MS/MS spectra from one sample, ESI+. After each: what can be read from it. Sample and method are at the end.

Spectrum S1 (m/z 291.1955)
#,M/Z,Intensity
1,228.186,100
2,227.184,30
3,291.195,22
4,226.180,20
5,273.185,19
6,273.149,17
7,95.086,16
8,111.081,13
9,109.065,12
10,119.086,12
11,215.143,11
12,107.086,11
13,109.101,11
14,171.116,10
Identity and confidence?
Losses from the precursor: H2O to 273.185. Composition C18H27O3+; not identified further. Retention time: 7.2 min.

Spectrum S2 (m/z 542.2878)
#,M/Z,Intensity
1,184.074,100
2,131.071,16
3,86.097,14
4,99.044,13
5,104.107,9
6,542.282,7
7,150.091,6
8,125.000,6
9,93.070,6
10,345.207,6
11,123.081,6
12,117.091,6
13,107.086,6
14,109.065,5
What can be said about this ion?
Small ions: 150.091 C9H12NO+, 131.071 C6H11O3+, 123.081 C8H11O+, 117.091 C6H13O2+, 104.107 C5H14NO+, 99.044 C5H7O2+, 93.070 C7H9+, 86.097 C5H12N+. Ranked ion formulas (unconfirmed): C27H45NO8P+ (score 0.37, explains 100%). Retention time: 7.8 min.

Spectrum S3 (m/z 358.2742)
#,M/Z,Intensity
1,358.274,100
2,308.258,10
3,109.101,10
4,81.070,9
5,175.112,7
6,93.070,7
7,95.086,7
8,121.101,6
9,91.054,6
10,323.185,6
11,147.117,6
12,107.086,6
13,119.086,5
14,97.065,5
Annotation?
Best ion formula, uncertain: C23H36NO2+. Estimated probability 0.63. Retention time: 7.8 min.

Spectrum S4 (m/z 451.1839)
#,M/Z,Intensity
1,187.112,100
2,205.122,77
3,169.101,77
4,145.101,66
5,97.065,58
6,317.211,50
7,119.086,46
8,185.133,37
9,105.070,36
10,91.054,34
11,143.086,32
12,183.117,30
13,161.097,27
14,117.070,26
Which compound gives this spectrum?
Small ions: 169.101 C13H13+, 145.101 C11H13+, 143.086 C11H11+, 119.086 C9H11+, 117.070 C9H9+, 105.070 C8H9+, 97.065 C6H9O+, 91.054 C7H7+. Commonly read as 91.054 (benzyl or tropylium), though other structures fit. Retention time: 7.9 min.

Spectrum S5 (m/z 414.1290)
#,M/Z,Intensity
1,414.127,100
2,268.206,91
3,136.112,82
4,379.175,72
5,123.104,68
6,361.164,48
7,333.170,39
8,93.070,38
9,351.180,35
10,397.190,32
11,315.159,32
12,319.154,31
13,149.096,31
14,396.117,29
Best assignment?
Small ions: 149.096 C10H13O+, 136.112 C9H14N+, 93.070 C7H9+. Retention time: 6.9 min.

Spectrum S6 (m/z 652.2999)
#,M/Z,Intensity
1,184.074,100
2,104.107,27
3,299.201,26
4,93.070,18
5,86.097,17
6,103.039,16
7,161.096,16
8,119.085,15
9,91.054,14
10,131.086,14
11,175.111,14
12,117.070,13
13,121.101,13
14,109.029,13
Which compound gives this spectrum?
Small ions: 131.086 C10H11+, 119.085 C9H11+, 117.070 C9H9+, 104.107 C5H14NO+, 103.039 C4H7O3+, 93.070 C7H9+, 91.054 C7H7+, 86.097 C5H12N+. Commonly read as 104.107 (choline), though other structures fit. Retention time: 7.1 min.

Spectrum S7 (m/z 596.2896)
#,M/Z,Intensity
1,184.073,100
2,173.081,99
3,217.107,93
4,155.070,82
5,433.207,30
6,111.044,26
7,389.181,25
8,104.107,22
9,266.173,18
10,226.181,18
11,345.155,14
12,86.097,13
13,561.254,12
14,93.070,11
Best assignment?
Losses from the precursor: H2O + NH3 to 561.254. Small ions: 173.081 C8H13O4+, 155.070 C8H11O3+, 111.044 C6H7O2+, 104.107 C5H14NO+, 93.070 C7H9+, 86.097 C5H12N+. Commonly read as 104.107 (choline), though other structures fit. Ranked ion formulas (unconfirmed): C30H46NO9S+ (score 0.60, explains 97%). Retention time: 7.2 min.

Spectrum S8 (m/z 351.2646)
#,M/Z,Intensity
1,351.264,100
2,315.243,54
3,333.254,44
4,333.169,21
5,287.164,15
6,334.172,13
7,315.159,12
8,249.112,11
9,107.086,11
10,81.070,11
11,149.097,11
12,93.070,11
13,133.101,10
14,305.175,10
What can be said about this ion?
Losses from the precursor: H2O to 333.254, 2 H2O to 315.243. Peaks explained: 333.254 C20H33N2O2+, 315.243 C20H31N2O+, 149.097 C10H13O+, 107.086 C8H11+, 93.070 C7H9+, 81.070 C6H9+. Best ion formula, uncertain: C20H35N2O3+. Estimated probability 0.63. Retention time: 6.8 min.

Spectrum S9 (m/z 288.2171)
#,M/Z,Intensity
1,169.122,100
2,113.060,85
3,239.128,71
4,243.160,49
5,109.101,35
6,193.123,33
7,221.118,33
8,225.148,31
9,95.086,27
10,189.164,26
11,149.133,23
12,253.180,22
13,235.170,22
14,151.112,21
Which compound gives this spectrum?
Losses from the precursor: H2O + NH3 to 253.180, C2H7N to 243.160. C15H30NO4+; most likely C15H26O4 as [M+NH4]+. No structure assigned. Estimated probability 0.87. Retention time: 7.7 min.

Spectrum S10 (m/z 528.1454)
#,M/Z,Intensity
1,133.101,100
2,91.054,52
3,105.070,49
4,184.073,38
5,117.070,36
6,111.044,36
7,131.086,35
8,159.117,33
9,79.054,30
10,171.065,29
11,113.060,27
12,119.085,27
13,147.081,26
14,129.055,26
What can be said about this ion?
Small ions: 159.117 C12H15+, 133.101 C10H13+, 131.086 C10H11+, 117.070 C9H9+, 111.044 C6H7O2+, 105.070 C8H9+, 91.054 C7H7+, 79.054 C6H7+. Commonly read as 91.054 (benzyl or tropylium), though other structures fit. Retention time: 7.4 min.

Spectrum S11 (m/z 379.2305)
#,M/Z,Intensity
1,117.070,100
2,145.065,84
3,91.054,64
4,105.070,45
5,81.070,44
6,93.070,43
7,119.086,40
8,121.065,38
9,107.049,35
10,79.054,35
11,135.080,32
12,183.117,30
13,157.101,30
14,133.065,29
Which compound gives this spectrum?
Small ions: 121.065 C8H9O+, 119.086 C9H11+, 117.070 C9H9+, 107.049 C7H7O+, 105.070 C8H9+, 93.070 C7H9+, 91.054 C7H7+, 81.070 C6H9+. Commonly read as 91.054 (benzyl or tropylium), though other structures fit. Ranked ion formulas (unconfirmed): C22H35O3S+ (score 0.88, explains 96%). Retention time: 7.4 min.

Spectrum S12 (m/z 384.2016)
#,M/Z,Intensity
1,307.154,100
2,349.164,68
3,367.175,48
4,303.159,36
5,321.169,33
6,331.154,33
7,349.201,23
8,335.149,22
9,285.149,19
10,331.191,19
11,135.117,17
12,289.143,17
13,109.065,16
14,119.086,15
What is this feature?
Losses from the precursor: NH3 to 367.175, H2O + NH3 to 349.164. C19H30NO7+; most likely C19H26O7 as [M+NH4]+. No structure assigned. A better scan would help confirm this. Estimated probability 0.89. Retention time: 6.9 min.

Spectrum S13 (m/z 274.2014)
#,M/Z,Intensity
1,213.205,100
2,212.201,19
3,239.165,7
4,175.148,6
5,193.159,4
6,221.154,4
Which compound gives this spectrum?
Composition C14H28NO4+; not identified further. A better scan would help confirm this. Some main peaks are unassigned, so the spectrum may be mixed. Retention time: 6.8 min.

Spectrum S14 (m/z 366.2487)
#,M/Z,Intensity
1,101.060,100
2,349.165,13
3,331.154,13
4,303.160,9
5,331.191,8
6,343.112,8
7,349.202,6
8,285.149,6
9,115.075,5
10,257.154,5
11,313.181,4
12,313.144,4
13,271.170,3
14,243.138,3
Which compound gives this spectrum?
Best ion formula, uncertain: C17H36NO7+. The call may need more than this one scan. Estimated probability 0.65. Retention time: 7.4 min.

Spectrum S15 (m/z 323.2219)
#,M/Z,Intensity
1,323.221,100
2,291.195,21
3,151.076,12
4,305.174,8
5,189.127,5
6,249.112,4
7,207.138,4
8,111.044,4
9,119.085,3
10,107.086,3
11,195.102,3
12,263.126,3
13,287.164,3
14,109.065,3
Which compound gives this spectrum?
Losses from the precursor: CH4O to 291.195. Best ion formula, uncertain: C19H31O4+. Estimated probability 0.84. Retention time: 7.0 min.

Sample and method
Source given for the study: Ocean Environmental Samples
Acquired on: Q Exactive
Method: Q Exactive
Dataset: 220420 EcoHABMBARI0421 EnvMetabOrbi
